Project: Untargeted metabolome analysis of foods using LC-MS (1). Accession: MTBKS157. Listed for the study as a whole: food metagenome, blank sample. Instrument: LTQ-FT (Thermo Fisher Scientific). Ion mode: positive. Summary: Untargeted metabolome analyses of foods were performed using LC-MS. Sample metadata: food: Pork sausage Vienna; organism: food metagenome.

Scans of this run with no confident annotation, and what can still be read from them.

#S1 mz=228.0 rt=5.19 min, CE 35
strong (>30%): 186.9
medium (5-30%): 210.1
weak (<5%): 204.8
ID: Reads as inorganic or metal-containing ion.

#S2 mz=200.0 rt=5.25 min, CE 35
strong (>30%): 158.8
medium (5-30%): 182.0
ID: Reads as inorganic or metal-containing ion.

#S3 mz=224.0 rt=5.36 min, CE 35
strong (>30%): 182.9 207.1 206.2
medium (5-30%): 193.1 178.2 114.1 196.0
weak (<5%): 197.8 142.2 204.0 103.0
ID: Reads as inorganic or metal-containing ion. A better scan would help confirm this.

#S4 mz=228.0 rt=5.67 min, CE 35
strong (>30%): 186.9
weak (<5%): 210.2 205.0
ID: Reads as inorganic or metal-containing ion.

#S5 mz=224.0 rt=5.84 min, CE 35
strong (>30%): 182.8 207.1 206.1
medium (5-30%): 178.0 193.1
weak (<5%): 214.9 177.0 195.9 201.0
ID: Reads as inorganic or metal-containing ion. A better scan would help confirm this.

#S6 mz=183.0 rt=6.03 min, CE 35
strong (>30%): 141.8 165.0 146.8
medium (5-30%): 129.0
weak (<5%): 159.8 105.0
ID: Reads as inorganic or metal-containing ion.

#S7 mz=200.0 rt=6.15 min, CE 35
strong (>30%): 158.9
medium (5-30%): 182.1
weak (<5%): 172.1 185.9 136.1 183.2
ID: Reads as inorganic or metal-containing ion.

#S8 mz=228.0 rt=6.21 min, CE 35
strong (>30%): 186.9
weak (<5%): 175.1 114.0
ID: Reads as inorganic or metal-containing ion.

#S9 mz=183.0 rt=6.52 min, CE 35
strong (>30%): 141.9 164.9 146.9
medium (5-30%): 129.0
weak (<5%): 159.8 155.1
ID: Reads as inorganic or metal-containing ion.

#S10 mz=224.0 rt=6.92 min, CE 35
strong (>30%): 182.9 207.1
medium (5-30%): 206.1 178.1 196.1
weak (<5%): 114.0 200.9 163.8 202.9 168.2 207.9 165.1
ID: Reads as inorganic or metal-containing ion. A better scan would help confirm this.

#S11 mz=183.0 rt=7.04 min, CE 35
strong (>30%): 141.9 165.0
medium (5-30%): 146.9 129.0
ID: Reads as inorganic or metal-containing ion.

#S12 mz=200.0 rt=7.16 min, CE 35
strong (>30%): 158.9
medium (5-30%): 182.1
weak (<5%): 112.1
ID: Reads as inorganic or metal-containing ion.

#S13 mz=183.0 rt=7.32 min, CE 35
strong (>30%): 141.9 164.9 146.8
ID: Reads as inorganic or metal-containing ion.

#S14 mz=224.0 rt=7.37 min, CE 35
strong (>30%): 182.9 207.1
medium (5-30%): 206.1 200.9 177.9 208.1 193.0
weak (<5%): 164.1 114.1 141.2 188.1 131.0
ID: Reads as inorganic or metal-containing ion. A better scan would help confirm this.

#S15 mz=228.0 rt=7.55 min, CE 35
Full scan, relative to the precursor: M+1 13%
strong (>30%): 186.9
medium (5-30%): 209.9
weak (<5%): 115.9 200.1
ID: Reads as inorganic or metal-containing ion.

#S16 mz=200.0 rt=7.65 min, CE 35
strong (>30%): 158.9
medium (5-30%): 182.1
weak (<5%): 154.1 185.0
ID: Reads as inorganic or metal-containing ion.

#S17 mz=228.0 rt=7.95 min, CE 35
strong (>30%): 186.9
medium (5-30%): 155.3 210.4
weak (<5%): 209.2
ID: Reads as inorganic or metal-containing ion. A better scan would help confirm this.

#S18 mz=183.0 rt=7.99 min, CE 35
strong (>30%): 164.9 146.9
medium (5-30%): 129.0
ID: Reads as inorganic or metal-containing ion.

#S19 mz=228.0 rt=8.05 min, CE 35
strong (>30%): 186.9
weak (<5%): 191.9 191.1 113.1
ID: Reads as inorganic or metal-containing ion.

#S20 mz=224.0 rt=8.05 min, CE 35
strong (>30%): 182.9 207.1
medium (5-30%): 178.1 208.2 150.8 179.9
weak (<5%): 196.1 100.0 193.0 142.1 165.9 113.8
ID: Reads as inorganic or metal-containing ion. A better scan would help confirm this.

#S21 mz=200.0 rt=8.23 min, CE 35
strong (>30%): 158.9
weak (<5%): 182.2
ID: Reads as inorganic or metal-containing ion.

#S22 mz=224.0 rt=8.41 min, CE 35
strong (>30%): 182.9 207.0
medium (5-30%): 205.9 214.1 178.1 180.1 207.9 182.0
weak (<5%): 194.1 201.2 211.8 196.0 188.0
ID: Reads as inorganic or metal-containing ion. A better scan would help confirm this.
